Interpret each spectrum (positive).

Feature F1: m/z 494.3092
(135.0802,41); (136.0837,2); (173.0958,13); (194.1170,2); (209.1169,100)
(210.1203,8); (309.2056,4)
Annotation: Likely CCCCOCCOCC(O)COc1ccc(C(C)(C)c2ccc(OCC(O)CO)cc2)cc1 (C27H40O7, [M+NH4]+). Class: Benzene and substituted derivatives. Retention 339 s.
Annotated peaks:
- 135.0802: C9H11O+
- 173.0958: C12H13O+
- 209.1169: C12H17O3+ from *C(C)(C)c1ccc(OCC(O)CO)cc1
Candidates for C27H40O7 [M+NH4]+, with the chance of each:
- CCCCOCCOCC(O)COc1ccc(C(C)(C)c2ccc(OCC(O)CO)cc2)cc1 78%
- other 22%

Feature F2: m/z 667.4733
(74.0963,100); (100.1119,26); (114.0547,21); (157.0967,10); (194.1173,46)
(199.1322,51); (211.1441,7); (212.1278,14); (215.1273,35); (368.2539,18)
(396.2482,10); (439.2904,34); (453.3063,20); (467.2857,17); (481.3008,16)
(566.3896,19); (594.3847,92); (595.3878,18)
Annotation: Ion formula probably C34H63N6O7+. Retention 340 s.
Annotated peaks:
- 74.0963: C4H12N+
- 100.1119: C6H14N+
- 114.0547: C5H8NO2+
- 157.0967: C7H13N2O2+
- 194.1173: C11H16NO2+
- 199.1322: C11H19O3+
- 211.1441: C11H19N2O2+
- 212.1278: C11H18NO3+
- 215.1273: C11H19O4+
- 368.2539: C19H34N3O4+
- 396.2482: C20H34N3O5+
- 439.2904: C22H39N4O5+
- 453.3063: C23H41N4O5+
- 467.2857: C23H39N4O6+
- 481.3008: C24H41N4O6+ (loss of C10H22N2O)
- 566.3896: C29H52N5O6+ (loss of C5H11NO)
- 594.3847: C30H52N5O7+ (loss of C4H11N)

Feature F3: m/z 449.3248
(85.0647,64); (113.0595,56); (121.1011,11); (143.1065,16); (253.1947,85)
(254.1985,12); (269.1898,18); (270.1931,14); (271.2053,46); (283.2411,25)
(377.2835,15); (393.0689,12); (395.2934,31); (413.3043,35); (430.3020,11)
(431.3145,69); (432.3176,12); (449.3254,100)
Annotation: Ion formula probably C27H45O5+. Retention 341 s.
Annotated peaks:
- 85.0647: C5H9O+
- 113.0595: C6H9O2+
- 121.1011: C9H13+
- 143.1065: C8H15O2+
- 271.2053: C19H27O+ (loss of C8H18O4)
- 283.2411: C21H31+ (loss of C6H14O5)
- 377.2835: C27H37O+ (loss of H8O4)
- 395.2934: C27H39O2+ (loss of 3 H2O)
- 413.3043: C27H41O3+ (loss of 2 H2O)
- 431.3145: C27H43O4+ (loss of H2O)
- 449.3254: C27H45O5+ (precursor)

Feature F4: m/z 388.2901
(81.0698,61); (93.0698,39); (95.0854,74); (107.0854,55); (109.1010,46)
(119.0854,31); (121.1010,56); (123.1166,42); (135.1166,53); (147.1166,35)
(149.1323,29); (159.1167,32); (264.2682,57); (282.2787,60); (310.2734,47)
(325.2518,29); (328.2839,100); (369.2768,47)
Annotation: By mass alone: 159.1167 C12H15+, 149.1323 C11H17+, 147.1166 C11H15+, 135.1166 C10H15+, 123.1166 C9H15+, 121.1010 C9H13+, 119.0854 C9H11+, 109.1010 C8H13+, 107.0854 C8H11+, 95.0854 C7H11+, 93.0698 C7H9+, 81.0698 C6H9+. Formula: undetermined. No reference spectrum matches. Retention 341 s.

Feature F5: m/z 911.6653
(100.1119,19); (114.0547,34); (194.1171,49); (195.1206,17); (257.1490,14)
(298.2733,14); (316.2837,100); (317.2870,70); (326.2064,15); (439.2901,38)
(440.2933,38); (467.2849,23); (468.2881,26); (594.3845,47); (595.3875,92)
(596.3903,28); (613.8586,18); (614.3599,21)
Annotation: By mass alone: 114.0547 C5H8NO2+, 100.1119 C6H14N+. Formula: undetermined. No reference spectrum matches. Retention 342 s.

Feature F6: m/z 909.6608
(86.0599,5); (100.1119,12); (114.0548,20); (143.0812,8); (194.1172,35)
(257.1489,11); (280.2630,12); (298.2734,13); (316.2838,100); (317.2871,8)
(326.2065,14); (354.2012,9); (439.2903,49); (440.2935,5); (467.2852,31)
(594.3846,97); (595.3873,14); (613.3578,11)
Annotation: By mass alone: 143.0812 C6H11N2O2+, 114.0548 C5H8NO2+, 100.1119 C6H14N+, 86.0599 C4H8NO+. Formula: undetermined. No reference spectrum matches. Retention 342 s.

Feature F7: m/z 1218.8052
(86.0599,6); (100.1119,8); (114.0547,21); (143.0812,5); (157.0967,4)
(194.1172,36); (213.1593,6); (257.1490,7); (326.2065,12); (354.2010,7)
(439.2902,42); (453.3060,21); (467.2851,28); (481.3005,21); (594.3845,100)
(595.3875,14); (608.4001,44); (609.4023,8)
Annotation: By mass alone: 143.0812 C6H11N2O2+, 114.0547 C5H8NO2+, 100.1119 C6H14N+, 86.0599 C4H8NO+. Formula: undetermined. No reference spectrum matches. Retention 342 s.

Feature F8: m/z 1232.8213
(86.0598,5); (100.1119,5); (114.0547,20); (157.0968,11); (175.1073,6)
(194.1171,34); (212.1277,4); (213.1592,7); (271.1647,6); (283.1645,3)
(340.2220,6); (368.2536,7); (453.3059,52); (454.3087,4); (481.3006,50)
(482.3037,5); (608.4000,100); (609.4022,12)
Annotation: Ion formula C62H110N11O14+; adduct and structure open. This ion alone may not settle the call. Retention 343 s.
Annotated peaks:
- 86.0598: C4H8NO+
- 100.1119: C6H14N+
- 114.0547: C5H8NO2+
- 157.0968: C7H13N2O2+
- 175.1073: C7H15N2O3+
- 194.1171: C11H16NO2+
- 212.1277: C11H18NO3+
- 213.1592: C11H21N2O2+
- 271.1647: C13H23N2O4+
- 340.2220: C17H30N3O4+
- 368.2536: C19H34N3O4+

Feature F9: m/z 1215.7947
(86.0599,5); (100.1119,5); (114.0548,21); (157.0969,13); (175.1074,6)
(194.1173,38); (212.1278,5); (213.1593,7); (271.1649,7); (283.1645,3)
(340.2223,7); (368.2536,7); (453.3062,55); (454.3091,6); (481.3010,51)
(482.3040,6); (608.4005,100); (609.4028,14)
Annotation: Ion formula C62H107N10O14+; adduct and structure open. Retention 344 s.
Annotated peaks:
- 86.0599: C4H8NO+
- 100.1119: C6H14N+
- 114.0548: C5H8NO2+
- 157.0969: C7H13N2O2+
- 175.1074: C7H15N2O3+
- 194.1173: C11H16NO2+
- 212.1278: C11H18NO3+
- 213.1593: C11H21N2O2+
- 271.1649: C13H23N2O4+
- 340.2223: C17H30N3O4+
- 368.2536: C19H34N3O4+

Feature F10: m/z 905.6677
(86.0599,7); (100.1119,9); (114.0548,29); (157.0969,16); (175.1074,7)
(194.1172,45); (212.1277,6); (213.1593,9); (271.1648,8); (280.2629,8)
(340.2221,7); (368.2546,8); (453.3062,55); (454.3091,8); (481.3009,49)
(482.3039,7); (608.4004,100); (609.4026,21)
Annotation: By mass alone: 157.0969 C7H13N2O2+, 114.0548 C5H8NO2+, 100.1119 C6H14N+, 86.0599 C4H8NO+. Formula: undetermined. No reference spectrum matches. Retention 349 s.

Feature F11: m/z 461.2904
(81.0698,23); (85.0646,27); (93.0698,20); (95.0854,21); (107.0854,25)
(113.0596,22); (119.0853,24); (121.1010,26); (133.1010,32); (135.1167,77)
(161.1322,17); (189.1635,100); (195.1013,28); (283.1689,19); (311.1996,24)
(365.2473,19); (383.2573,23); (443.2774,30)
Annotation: Likely formula C27H40O6 ([M+H]+, ion C27H41O6+). Retention 353 s.
Annotated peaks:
- 81.0698: C6H9+
- 85.0646: C5H9O+
- 93.0698: C7H9+
- 95.0854: C7H11+
- 107.0854: C8H11+
- 113.0596: C6H9O2+
- 119.0853: C9H11+
- 121.1010: C9H13+
- 133.1010: C10H13+
- 135.1167: C10H15+
- 161.1322: C12H17+
- 189.1635: C14H21+
- 195.1013: C11H15O3+
- 283.1689: C19H23O2+ (loss of C8H18O4)
- 311.1996: C21H27O2+ (loss of C6H14O4)
- 365.2473: C25H33O2+ (loss of C2H8O4)
- 383.2573: C25H35O3+ (loss of C2H6O3)
- 443.2774: C27H39O5+ (loss of H2O)

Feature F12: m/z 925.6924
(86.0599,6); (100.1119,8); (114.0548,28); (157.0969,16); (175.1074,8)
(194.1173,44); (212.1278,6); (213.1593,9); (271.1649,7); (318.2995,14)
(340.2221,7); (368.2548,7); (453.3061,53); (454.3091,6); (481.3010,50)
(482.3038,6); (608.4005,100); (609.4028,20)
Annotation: By mass alone: 157.0969 C7H13N2O2+, 114.0548 C5H8NO2+, 100.1119 C6H14N+, 86.0599 C4H8NO+. Formula: undetermined. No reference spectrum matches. Retention 354 s.

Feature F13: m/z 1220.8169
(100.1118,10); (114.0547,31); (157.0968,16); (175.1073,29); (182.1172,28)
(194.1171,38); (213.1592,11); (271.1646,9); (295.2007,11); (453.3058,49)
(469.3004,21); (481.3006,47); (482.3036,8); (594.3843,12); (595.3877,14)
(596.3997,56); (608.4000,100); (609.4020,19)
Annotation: By mass alone: 157.0968 C7H13N2O2+, 114.0547 C5H8NO2+, 100.1118 C6H14N+. Formula: undetermined. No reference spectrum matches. Retention 354 s.

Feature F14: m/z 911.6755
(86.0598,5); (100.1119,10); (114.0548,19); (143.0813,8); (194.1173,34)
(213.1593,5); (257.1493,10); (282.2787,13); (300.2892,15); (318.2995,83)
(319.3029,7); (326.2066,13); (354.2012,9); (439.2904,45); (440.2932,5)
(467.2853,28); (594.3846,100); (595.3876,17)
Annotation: By mass alone: 143.0813 C6H11N2O2+, 114.0548 C5H8NO2+, 100.1119 C6H14N+, 86.0598 C4H8NO+. Formula: undetermined. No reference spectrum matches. Retention 355 s.

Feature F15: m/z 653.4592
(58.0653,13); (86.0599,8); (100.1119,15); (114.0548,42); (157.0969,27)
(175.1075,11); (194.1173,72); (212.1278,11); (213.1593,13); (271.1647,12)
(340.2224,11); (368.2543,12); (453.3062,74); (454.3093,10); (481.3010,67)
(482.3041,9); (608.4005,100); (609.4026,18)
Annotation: Ion formula probably C33H61N6O7+. Retention 355 s.
Annotated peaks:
- 58.0653: C3H8N+
- 86.0599: C4H8NO+
- 100.1119: C6H14N+
- 114.0548: C5H8NO2+
- 157.0969: C7H13N2O2+
- 175.1075: C7H15N2O3+
- 194.1173: C11H16NO2+
- 212.1278: C11H18NO3+
- 213.1593: C11H21N2O2+
- 271.1647: C13H23N2O4+
- 340.2224: C17H30N3O4+
- 368.2543: C19H34N3O4+
- 453.3062: C23H41N4O5+
- 481.3010: C24H41N4O6+ (loss of C9H20N2O)
- 608.4005: C31H54N5O7+ (loss of C2H7N)

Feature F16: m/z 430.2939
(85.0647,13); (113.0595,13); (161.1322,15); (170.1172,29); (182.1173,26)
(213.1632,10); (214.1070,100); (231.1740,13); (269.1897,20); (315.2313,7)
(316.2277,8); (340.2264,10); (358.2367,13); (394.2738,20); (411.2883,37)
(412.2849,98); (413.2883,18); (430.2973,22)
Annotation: Likely CCC(C)c1c(O)c(C(=O)C2C3C(C)CC(C)CC3C=CC2C2(C)OC2C)c(O)n1C (C26H39NO4, [M+H]+). Retention 357 s.
Annotated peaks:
- 85.0647: C5H9O+
- 113.0595: C6H9O2+
- 161.1322: C12H17+
- 170.1172: C9H16NO2+ from *c1c(O)c(C(C)CC)n(C)c1O
- 182.1173: C10H16NO2+
- 213.1632: C16H21+
- 214.1070: C10H16NO4+
- 231.1740: C16H23O+ (loss of C10H17NO3)
- 269.1897: C19H25O+ (loss of C7H15NO3)
- 315.2313: C21H31O2+ (loss of C5H9NO2)
- 316.2277: C20H30NO2+ (loss of C6H10O2)
- 340.2264: C22H30NO2+ (loss of C4H10O2)
- 358.2367: C22H32NO3+ from *C1C=CC2CC(C)CC(C)C2C1C(=O)c1c(O)c(C(C)CC)n(C)c1O
- 394.2738: C26H36NO2+ (loss of 2 H2O)
- 412.2849: C26H38NO3+ (loss of H2O)
- 430.2973: C26H40NO4+ (precursor)
Candidates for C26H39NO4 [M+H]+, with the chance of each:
- CCC(C)c1c(O)c(C(=O)C2C3C(C)CC(C)CC3C=CC2C2(C)OC2C)c(O)n1C 72%
- C=C(C(C)O)C1C=CC2CC(C)CC(C)C2C1C(O)=C1C(=O)C(C(C)CC)N(C)C1=O 8%
- CC1=CC2CC(C)CC(C)C2C(C(=O)C2=C(O)C(C(C)C)N(C)C2=O)C1C1(C)OC1C 3%
- other 17%

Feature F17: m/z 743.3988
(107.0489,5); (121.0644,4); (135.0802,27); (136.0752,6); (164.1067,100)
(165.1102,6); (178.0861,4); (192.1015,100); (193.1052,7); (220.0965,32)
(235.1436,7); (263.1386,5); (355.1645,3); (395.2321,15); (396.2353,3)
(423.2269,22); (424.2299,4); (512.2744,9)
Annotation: Ion formula probably C42H55N4O8+. Retention 357 s.
Annotated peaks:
- 107.0489: C7H7O+
- 121.0644: C8H9O+
- 135.0802: C9H11O+
- 136.0752: C8H10NO+
- 164.1067: C10H14NO+
- 192.1015: C11H14NO2+
- 220.0965: C12H14NO3+
- 235.1436: C13H19N2O2+
- 263.1386: C14H19N2O3+
- 395.2321: C24H31N2O3+
- 423.2269: C25H31N2O4+
- 512.2744: C28H38N3O6+

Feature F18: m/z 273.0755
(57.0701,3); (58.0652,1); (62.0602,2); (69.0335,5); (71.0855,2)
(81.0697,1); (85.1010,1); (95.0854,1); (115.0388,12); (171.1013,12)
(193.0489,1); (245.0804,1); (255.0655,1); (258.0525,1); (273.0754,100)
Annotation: Likely formula C15H12O5 ([M+H]+, ion C15H13O5+). Retention 360 s.

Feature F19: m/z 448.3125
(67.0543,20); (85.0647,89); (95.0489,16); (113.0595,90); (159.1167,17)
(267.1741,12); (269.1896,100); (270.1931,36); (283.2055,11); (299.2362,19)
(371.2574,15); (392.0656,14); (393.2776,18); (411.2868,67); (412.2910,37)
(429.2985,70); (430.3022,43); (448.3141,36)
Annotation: Ion formula probably C27H43O5+. What was isolated is the M+1 isotope of that ion. Retention 361 s.

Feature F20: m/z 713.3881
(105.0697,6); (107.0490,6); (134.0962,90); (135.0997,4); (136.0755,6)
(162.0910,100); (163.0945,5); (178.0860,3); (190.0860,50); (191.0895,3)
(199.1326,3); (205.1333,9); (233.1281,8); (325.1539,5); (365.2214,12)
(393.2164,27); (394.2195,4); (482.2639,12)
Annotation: Ion formula probably C41H53N4O7+. Retention 361 s.
Annotated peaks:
- 105.0697: C8H9+
- 107.0490: C7H7O+
- 134.0962: C9H12N+
- 136.0755: C8H10NO+
- 162.0910: C10H12NO+
- 190.0860: C11H12NO2+
- 205.1333: C12H17N2O+
- 233.1281: C13H17N2O2+
- 325.1539: C19H21N2O3+
- 365.2214: C23H29N2O2+
- 393.2164: C24H29N2O3+
- 482.2639: C27H36N3O5+

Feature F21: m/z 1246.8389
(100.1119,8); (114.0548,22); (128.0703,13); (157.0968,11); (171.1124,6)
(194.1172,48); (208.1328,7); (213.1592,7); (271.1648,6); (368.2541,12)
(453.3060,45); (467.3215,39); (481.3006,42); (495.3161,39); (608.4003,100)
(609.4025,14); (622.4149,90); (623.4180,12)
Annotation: By mass alone: 171.1124 C8H15N2O2+, 157.0968 C7H13N2O2+, 128.0703 C6H10NO2+, 114.0548 C5H8NO2+, 100.1119 C6H14N+. Formula: undetermined. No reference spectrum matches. Retention 361 s.

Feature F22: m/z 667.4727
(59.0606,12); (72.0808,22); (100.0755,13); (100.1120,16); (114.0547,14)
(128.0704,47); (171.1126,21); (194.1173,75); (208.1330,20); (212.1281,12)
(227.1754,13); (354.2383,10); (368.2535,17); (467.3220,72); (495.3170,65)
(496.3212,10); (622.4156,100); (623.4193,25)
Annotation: Neutral losses: C2H7N to 622.4156. By mass alone: 171.1126 C8H15N2O2+, 128.0704 C6H10NO2+, 114.0547 C5H8NO2+, 100.1120 C6H14N+, 100.0755 C5H10NO+, 72.0808 C4H10N+, 59.0606 C2H7N2+. Formula candidates: C33H67N2O11+ 0.17. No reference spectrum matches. Retention 361 s.

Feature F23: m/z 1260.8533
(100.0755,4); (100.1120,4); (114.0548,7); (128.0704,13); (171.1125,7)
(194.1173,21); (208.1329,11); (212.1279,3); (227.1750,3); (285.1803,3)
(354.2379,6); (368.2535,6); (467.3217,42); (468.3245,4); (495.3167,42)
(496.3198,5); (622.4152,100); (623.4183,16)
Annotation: Ion formula probably C64H114N11O14+. Retention 362 s.
Annotated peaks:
- 100.0755: C5H10NO+
- 100.1120: C6H14N+
- 114.0548: C5H8NO2+
- 128.0704: C6H10NO2+
- 171.1125: C8H15N2O2+
- 194.1173: C11H16NO2+
- 208.1329: C12H18NO2+
- 354.2379: C18H32N3O4+
- 368.2535: C19H34N3O4+

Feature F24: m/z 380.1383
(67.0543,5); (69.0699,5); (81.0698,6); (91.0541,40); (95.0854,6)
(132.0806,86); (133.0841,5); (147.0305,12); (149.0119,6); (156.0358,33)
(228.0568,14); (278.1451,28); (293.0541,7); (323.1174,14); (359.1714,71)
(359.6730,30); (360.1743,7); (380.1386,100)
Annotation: Tentatively Benzomalvin B, CN1C(=O)c2ccccc2-n2c(nc3ccccc3c2=O)C1=Cc1ccccc1 (C24H17N3O2, [M+H]+). Class: Pyrimidodiazepines. Retention 362 s.
Annotated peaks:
- 67.0543: C5H7+
- 81.0698: C6H9+
- 91.0541: C7H7+
- 132.0806: C9H10N+
- 147.0305: C8H5NO2+•
- 323.1174: C22H15N2O+ (loss of C2H3NO)
- 380.1386: C24H18N3O2+ (precursor)
Candidates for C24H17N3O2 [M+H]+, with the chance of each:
- Benzomalvin B, CN1C(=O)c2ccccc2-n2c(nc3ccccc3c2=O)C1=Cc1ccccc1 61%
- other 39%

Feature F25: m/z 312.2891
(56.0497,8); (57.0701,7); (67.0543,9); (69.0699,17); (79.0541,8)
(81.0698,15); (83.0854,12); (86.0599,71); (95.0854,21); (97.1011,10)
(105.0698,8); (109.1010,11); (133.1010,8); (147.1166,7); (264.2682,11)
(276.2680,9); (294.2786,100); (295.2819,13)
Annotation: A weak lead: SPB 19:2;O2, C19H37NO2, [M+H]+. Retention 364 s.
Annotated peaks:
- 56.0497: C3H6N+
- 57.0701: C4H9+
- 67.0543: C5H7+
- 69.0699: C5H9+
- 79.0541: C6H7+
- 81.0698: C6H9+
- 83.0854: C6H11+
- 86.0599: C4H8NO+
- 95.0854: C7H11+
- 97.1011: C7H13+
- 105.0698: C8H9+
- 109.1010: C8H13+
- 133.1010: C10H13+ (loss of C9H25NO2)
- 147.1166: C11H15+ (loss of C8H23NO2)
- 264.2682: C18H34N+ (loss of CH4O2)
- 276.2680: C19H34N+ (loss of 2 H2O)
- 294.2786: C19H36NO+ (loss of H2O)

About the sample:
Source: Alternaria
MS platform: Q Exactive
Time: 3 weeks
Method: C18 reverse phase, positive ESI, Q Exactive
Material: fungal culture extract
Extract: ethyl acetate
Dataset: Chemical and Genetic Fungal Diversity
MassIVE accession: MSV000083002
